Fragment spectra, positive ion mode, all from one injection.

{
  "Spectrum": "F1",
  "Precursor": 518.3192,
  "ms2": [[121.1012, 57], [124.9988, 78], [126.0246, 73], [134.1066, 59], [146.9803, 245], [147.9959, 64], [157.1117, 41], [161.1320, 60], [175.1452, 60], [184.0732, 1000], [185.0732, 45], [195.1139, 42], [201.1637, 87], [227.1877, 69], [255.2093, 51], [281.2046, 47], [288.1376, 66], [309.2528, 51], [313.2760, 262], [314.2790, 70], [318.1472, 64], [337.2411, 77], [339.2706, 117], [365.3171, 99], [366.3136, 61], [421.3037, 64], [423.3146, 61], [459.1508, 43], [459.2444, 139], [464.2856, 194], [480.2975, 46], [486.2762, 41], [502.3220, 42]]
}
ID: Neutral losses: 3 H2O to 464.2856, C3H9N to 459.2444. Composition C24H50NNaO7P+; not identified further. Likely class: Glycerophospholipids. This scan alone may not settle the call. tR 5.8 min.

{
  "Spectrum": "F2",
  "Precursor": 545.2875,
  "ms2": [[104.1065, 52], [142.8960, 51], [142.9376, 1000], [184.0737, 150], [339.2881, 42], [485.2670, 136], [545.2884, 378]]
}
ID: Neutral losses: C2H4O2 to 485.2670. Fragments with one fitting formula: 104.1065 C5H14NO+. tR 6.1 min.

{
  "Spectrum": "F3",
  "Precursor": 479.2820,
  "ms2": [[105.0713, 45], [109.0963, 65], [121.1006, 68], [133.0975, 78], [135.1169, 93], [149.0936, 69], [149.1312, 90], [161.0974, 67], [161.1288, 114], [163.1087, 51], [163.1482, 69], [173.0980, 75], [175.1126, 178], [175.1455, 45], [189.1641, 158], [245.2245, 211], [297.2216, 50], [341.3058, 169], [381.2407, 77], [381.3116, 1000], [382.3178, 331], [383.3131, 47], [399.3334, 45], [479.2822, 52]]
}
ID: Fragments with one fitting formula: 163.1482 C12H19+, 149.1312 C11H17+, 135.1169 C10H15+, 121.1006 C9H13+. tR 6.3 min.

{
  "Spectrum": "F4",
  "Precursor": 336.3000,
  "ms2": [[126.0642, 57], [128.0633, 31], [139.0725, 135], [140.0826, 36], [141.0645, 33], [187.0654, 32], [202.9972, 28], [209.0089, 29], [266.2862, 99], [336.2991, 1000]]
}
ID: Best ion formula, uncertain: C20H38N3O+. This scan alone may not settle the call. tR 6.4 min.

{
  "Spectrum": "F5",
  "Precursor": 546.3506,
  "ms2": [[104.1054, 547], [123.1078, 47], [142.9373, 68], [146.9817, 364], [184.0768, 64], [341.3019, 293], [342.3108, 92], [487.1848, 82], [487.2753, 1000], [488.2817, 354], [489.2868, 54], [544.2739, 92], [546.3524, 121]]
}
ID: Neutral losses: C3H9N to 487.2753. Fragments: 487.2753 C23H45NaO7P+, 104.1054 C5H14NO+. Tentatively the lipid LPC 18:0 (C26H54NO7P, [M+Na]+). tR 6.5 min.

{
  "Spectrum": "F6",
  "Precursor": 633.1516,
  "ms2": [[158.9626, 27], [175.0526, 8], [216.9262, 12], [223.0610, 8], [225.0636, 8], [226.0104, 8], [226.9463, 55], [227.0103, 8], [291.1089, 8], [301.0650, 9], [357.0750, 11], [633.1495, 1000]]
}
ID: Likely siloxane background ion. This scan alone may not settle the call. tR 8.2 min.

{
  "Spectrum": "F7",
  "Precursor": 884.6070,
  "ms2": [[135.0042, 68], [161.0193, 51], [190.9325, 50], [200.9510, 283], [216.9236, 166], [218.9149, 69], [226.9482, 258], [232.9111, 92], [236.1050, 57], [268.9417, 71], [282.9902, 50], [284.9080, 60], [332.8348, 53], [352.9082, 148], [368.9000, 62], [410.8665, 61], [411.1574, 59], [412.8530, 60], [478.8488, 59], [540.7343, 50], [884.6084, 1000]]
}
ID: Best ion formula, uncertain: C46H87NNaO13+. Another ion of the same compound would help confirm this. tR 8.4 min.

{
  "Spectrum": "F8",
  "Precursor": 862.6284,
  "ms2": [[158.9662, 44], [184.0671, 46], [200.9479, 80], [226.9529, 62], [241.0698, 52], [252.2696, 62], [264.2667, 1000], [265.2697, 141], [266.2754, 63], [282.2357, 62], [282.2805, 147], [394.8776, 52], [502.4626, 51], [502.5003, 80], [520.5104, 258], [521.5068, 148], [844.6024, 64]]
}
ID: Probably Hex2Cer 34:1;O2, C46H87NO13, as [M+H]+. This scan alone may not settle the call. tR 8.4 min.

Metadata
Source given for the study: animalia
MS platform: maXis
Preparation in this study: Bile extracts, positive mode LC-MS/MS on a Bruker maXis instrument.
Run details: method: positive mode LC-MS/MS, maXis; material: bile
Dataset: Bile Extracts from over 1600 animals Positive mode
